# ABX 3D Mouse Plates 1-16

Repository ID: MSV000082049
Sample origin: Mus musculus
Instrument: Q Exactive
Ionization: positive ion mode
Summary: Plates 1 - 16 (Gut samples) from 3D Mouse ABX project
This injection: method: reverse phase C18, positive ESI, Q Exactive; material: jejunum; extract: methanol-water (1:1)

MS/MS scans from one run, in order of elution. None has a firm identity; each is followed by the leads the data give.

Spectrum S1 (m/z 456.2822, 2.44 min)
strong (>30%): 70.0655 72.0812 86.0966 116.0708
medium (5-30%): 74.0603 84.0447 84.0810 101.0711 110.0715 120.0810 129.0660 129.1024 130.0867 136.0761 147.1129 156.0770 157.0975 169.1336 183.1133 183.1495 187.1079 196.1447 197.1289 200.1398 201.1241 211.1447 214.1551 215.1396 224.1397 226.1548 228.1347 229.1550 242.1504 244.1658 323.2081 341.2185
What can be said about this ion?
[M+H]+ of C21H37N5O6; a weak lead is Gln-Leu-Val-Pro, CC(C)CC(NC(=O)C(N)CCC(N)=O)C(=O)NC(C(=O)N1CCCC1C(=O)O)C(C)C or something close to it.
Peaks:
70.0655 C4H8N+
72.0812 C4H10N+
74.0603 C3H8NO+
84.0447 C4H6NO+
84.0810 C5H10N+
86.0966 C5H12N+
101.0711 C4H9N2O+
110.0715 C5H8N3+
116.0708 C5H10NO2+
120.0810 C8H10N+
129.0660 C5H9N2O2+
130.0867 C6H12NO2+
136.0761 C8H10NO+
147.1129 C6H15N2O2+
156.0770 C6H10N3O2+
157.0975 C7H13N2O2+
169.1336 C9H17N2O+
183.1133 C9H15N2O2+
183.1495 C10H19N2O+
187.1079 C8H15N2O3+
196.1447 C10H18N3O+
197.1289 C10H17N2O2+
200.1398 C9H18N3O2+
201.1241 C9H17N2O3+
211.1447 C11H19N2O2+
214.1551 C10H20N3O2+
215.1396 C10H19N2O3+
224.1397 C11H18N3O2+
226.1548 C11H20N3O2+
228.1347 C10H18N3O3+
229.1550 C11H21N2O3+
242.1504 C11H20N3O3+
244.1658 C11H22N3O3+
323.2081 C16H27N4O3+ (loss of C5H11NO3)
341.2185 C16H29N4O4+ (loss of C5H9NO2)
Possible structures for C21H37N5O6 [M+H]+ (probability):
Gln-Leu-Val-Pro, CC(C)CC(NC(=O)C(N)CCC(N)=O)C(=O)NC(C(=O)N1CCCC1C(=O)O)C(C)C 0.40
CCC(C)C(NC(=O)C(N)CCC(N)=O)C(=O)NC(C(=O)N1CCCC1C(=O)O)C(C)C (in silico) 0.04
not listed 0.56

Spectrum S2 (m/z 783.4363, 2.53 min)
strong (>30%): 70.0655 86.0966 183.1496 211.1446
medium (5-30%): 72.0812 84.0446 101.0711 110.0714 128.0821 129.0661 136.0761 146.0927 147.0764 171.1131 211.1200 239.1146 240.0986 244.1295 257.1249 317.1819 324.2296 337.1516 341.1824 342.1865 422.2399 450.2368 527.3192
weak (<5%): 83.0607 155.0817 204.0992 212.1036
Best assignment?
Ion C34H59N10O11+, likely [M+H]+ of C34H58N10O11; structure open. Likely class: Polypeptides.
Peaks:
70.0655 C4H8N+
72.0812 C4H10N+
84.0446 C4H6NO+
86.0966 C5H12N+
101.0711 C4H9N2O+
110.0714 C5H8N3+
128.0821 C5H10N3O+
129.0661 C5H9N2O2+
136.0761 C8H10NO+
146.0927 C5H12N3O2+
147.0764 C5H11N2O3+
171.1131 C8H15N2O2+
183.1496 C10H19N2O+
204.0992 C8H10N7+
211.1200 C9H15N4O2+
211.1446 C11H19N2O2+
239.1146 C10H15N4O3+
244.1295 C10H18N3O4+
257.1249 C10H17N4O4+
317.1819 C13H25N4O5+

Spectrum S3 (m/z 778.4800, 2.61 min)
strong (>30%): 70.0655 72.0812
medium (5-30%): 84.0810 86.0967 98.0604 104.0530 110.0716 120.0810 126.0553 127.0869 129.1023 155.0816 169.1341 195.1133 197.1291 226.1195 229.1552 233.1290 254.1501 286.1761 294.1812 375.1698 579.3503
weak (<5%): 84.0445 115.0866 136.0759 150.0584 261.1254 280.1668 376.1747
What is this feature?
Small ions: 169.1341 C9H17N2O+, 155.0816 C7H11N2O2+, 127.0869 C6H11N2O+, 126.0553 C6H8NO2+, 120.0810 C8H10N+, 110.0716 C5H8N3+, 98.0604 C5H8NO+, 86.0967 C5H12N+, 84.0810 C5H10N+, 72.0812 C4H10N+, 70.0655 C4H8N+. Often a marker: 86.0967 (leucine or isoleucine immonium), 70.0655 (proline immonium); isomers are possible.

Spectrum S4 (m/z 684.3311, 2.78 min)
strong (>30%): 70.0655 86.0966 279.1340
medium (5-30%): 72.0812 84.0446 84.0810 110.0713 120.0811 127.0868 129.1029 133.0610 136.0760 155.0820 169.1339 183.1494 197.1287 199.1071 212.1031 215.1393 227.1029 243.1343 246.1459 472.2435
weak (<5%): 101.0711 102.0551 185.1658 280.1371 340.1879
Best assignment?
Best ion formula, uncertain: C31H47N7NaO9+. Another ion of the same compound would help confirm this.
Peaks:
70.0655 C4H8N+
72.0812 C4H10N+
84.0446 C4H6NO+
84.0810 C5H10N+
86.0966 C5H12N+
101.0711 C4H9N2O+
102.0551 C4H8NO2+
110.0713 C5H8N3+
120.0811 C8H10N+
127.0868 C6H11N2O+
133.0610 C4H9N2O3+
136.0760 C8H10NO+
155.0820 C7H11N2O2+
169.1339 C9H17N2O+
183.1494 C10H19N2O+
185.1658 C10H21N2O+
197.1287 C10H17N2O2+
199.1071 C9H15N2O3+
212.1031 C9H14N3O3+
215.1393 C10H19N2O3+
227.1029 C10H15N2O4+
243.1343 C11H19N2O4+

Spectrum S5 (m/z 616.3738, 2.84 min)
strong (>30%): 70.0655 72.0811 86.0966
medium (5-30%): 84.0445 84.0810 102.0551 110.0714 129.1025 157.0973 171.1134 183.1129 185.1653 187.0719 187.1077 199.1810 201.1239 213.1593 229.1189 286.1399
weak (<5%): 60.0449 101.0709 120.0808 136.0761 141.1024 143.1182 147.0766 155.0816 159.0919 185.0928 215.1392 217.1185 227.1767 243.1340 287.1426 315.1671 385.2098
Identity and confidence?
Tentative formulas, best first: C37H50N3O5+ 0.13. Small ions: 171.1134 C8H15N2O2+, 157.0973 C7H13N2O2+, 110.0714 C5H8N3+, 102.0551 C4H8NO2+, 86.0966 C5H12N+, 84.0810 C5H10N+, 84.0445 C4H6NO+, 72.0811 C4H10N+, 70.0655 C4H8N+. Often a marker: 86.0966 (leucine or isoleucine immonium), 70.0655 (proline immonium); isomers are possible.

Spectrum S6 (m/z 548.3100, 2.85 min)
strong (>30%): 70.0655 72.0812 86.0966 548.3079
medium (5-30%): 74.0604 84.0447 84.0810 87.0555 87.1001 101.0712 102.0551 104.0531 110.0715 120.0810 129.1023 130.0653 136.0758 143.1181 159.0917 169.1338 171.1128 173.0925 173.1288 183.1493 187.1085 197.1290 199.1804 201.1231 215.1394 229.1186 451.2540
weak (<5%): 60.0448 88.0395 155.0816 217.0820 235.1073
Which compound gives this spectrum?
Small ions: 173.1288 C8H17N2O2+, 173.0925 C7H13N2O3+, 171.1128 C8H15N2O2+, 169.1338 C9H17N2O+, 159.0917 C10H11N2+, 143.1181 C7H15N2O+, 136.0758 C8H10NO+, 130.0653 C9H8N+, 120.0810 C8H10N+, 110.0715 C5H8N3+, 102.0551 C4H8NO2+, 101.0712 C4H9N2O+, 87.0555 C3H7N2O+, 86.0966 C5H12N+, 84.0810 C5H10N+, 84.0447 C4H6NO+, 74.0604 C3H8NO+, 72.0812 C4H10N+, 70.0655 C4H8N+. Often a marker: 120.0810 (phenylalanine immonium), 110.0715 (histidine immonium), 86.0966 (leucine or isoleucine immonium); isomers are possible.

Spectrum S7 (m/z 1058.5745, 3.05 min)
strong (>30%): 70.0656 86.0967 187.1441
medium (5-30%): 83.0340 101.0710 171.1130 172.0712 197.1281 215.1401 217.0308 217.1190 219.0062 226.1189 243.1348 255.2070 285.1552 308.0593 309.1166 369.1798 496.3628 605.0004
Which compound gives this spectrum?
Small ions: 172.0712 C6H10N3O3+, 171.1130 C8H15N2O2+, 101.0710 C4H9N2O+, 86.0967 C5H12N+, 70.0656 C4H8N+. Often a marker: 86.0967 (leucine or isoleucine immonium), 70.0656 (proline immonium); isomers are possible.

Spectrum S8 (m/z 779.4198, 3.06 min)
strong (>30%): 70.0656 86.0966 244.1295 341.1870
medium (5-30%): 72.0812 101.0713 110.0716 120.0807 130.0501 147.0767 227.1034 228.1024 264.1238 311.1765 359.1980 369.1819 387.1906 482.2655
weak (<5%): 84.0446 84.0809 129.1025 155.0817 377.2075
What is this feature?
Small ions: 147.0767 C5H11N2O3+, 130.0501 C5H8NO3+, 120.0807 C8H10N+, 110.0716 C5H8N3+, 101.0713 C4H9N2O+, 86.0966 C5H12N+, 72.0812 C4H10N+, 70.0656 C4H8N+. Often a marker: 86.0966 (leucine or isoleucine immonium), 70.0656 (proline immonium); isomers are possible.

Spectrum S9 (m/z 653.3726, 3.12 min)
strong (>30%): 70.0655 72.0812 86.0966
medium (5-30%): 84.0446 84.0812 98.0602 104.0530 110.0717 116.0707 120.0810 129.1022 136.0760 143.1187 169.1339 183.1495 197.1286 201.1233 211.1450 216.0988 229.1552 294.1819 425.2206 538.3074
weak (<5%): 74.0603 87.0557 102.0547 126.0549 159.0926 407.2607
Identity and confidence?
Small ions: 169.1339 C9H17N2O+, 143.1187 C7H15N2O+, 136.0760 C8H10NO+, 120.0810 C8H10N+, 116.0707 C5H10NO2+, 110.0717 C5H8N3+, 98.0602 C5H8NO+, 86.0966 C5H12N+, 84.0812 C5H10N+, 84.0446 C4H6NO+, 72.0812 C4H10N+, 70.0655 C4H8N+. Often a marker: 120.0810 (phenylalanine immonium), 86.0966 (leucine or isoleucine immonium), 70.0655 (proline immonium); isomers are possible.

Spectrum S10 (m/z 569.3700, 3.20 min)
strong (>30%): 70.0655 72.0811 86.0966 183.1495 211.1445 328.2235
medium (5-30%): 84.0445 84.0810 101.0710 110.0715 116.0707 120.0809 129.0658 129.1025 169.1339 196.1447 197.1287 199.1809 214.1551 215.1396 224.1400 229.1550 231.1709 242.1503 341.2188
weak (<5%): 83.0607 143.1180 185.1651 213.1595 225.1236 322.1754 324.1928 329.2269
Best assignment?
Tentative formulas, best first: C32H49N4O5+ 0.16. Small ions: 169.1339 C9H17N2O+, 129.0658 C5H9N2O2+, 120.0809 C8H10N+, 116.0707 C5H10NO2+, 110.0715 C5H8N3+, 101.0710 C4H9N2O+, 86.0966 C5H12N+, 84.0810 C5H10N+, 84.0445 C4H6NO+, 72.0811 C4H10N+, 70.0655 C4H8N+. Often a marker: 120.0809 (phenylalanine immonium), 86.0966 (leucine or isoleucine immonium), 70.0655 (proline immonium); isomers are possible.

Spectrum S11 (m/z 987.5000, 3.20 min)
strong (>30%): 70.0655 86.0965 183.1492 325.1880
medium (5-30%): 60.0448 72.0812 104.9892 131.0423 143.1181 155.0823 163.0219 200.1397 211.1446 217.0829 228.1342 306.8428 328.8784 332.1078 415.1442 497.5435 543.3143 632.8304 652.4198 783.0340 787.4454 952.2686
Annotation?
Small ions: 143.1181 C7H15N2O+, 86.0965 C5H12N+, 72.0812 C4H10N+, 70.0655 C4H8N+, 60.0448 C2H6NO+. Often a marker: 86.0965 (leucine or isoleucine immonium), 70.0655 (proline immonium); isomers are possible.

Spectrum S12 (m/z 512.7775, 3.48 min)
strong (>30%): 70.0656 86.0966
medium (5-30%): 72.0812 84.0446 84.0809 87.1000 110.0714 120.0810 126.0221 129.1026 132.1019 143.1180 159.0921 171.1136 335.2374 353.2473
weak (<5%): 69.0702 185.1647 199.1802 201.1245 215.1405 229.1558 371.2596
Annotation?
Small ions: 159.0921 C10H11N2+, 143.1180 C7H15N2O+, 132.1019 C6H14NO2+, 120.0810 C8H10N+, 110.0714 C5H8N3+, 86.0966 C5H12N+, 84.0809 C5H10N+, 84.0446 C4H6NO+, 72.0812 C4H10N+, 70.0656 C4H8N+. Often a marker: 86.0966 (leucine or isoleucine immonium), 70.0656 (proline immonium); isomers are possible.

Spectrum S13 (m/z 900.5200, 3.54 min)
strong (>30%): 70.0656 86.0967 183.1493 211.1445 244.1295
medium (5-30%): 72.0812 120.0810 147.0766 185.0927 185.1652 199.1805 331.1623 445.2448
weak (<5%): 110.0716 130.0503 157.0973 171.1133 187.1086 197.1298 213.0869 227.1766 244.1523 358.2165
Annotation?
Small ions: 147.0766 C5H11N2O3+, 120.0810 C8H10N+, 86.0967 C5H12N+, 72.0812 C4H10N+, 70.0656 C4H8N+. Often a marker: 120.0810 (phenylalanine immonium), 86.0967 (leucine or isoleucine immonium), 70.0656 (proline immonium); isomers are possible.

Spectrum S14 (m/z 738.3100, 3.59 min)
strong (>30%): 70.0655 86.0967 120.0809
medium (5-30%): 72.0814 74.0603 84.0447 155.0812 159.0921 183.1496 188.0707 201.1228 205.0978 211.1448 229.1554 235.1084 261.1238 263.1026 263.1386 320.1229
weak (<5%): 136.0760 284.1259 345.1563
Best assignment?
The ion is C35H44N7O11+. A better scan would help confirm this.
Peaks:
70.0655 C4H8N+
72.0814 C4H10N+
74.0603 C3H8NO+
84.0447 C4H6NO+
86.0967 C5H12N+
120.0809 C8H10N+
155.0812 C7H11N2O2+
159.0921 C10H11N2+
183.1496 C10H19N2O+
188.0707 C11H10NO2+
201.1228 C9H17N2O3+
205.0978 C11H13N2O2+
211.1448 C11H19N2O2+
229.1554 C11H21N2O3+
235.1084 C12H15N2O3+
261.1238 C14H17N2O3+
263.1026 C13H15N2O4+
263.1386 C14H19N2O3+

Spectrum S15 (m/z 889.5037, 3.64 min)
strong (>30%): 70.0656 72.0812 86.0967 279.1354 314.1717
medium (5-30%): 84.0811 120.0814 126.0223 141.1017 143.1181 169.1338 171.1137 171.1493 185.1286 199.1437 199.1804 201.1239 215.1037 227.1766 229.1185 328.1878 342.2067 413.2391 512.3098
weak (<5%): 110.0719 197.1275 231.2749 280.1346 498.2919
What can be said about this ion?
Ion C43H69N8O12+, likely [M+H]+ of C43H68N8O12; structure open.
Peaks:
70.0656 C4H8N+
72.0812 C4H10N+
84.0811 C5H10N+
86.0967 C5H12N+
120.0814 C8H10N+
141.1017 C7H13N2O+
143.1181 C7H15N2O+
169.1338 C9H17N2O+
171.1137 C8H15N2O2+
171.1493 C9H19N2O+
185.1286 C9H17N2O2+
199.1437 C10H19N2O2+
199.1804 C11H23N2O+
201.1239 C9H17N2O3+
227.1766 C12H23N2O2+
229.1185 C10H17N2O4+
279.1354 C15H15N6+
280.1346 C18H18NO2+
342.2067 C21H28NO3+

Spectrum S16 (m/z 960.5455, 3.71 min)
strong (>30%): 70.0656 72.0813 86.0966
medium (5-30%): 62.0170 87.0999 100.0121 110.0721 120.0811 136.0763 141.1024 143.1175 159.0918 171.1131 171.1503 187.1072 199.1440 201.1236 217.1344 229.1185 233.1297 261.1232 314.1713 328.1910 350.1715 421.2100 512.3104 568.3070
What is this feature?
Small ions: 171.1131 C8H15N2O2+, 159.0918 C10H11N2+, 141.1024 C7H13N2O+, 136.0763 C8H10NO+, 120.0811 C8H10N+, 86.0966 C5H12N+, 72.0813 C4H10N+, 70.0656 C4H8N+. Often a marker: 159.0918 (tryptophan immonium), 120.0811 (phenylalanine immonium), 86.0966 (leucine or isoleucine immonium); isomers are possible.
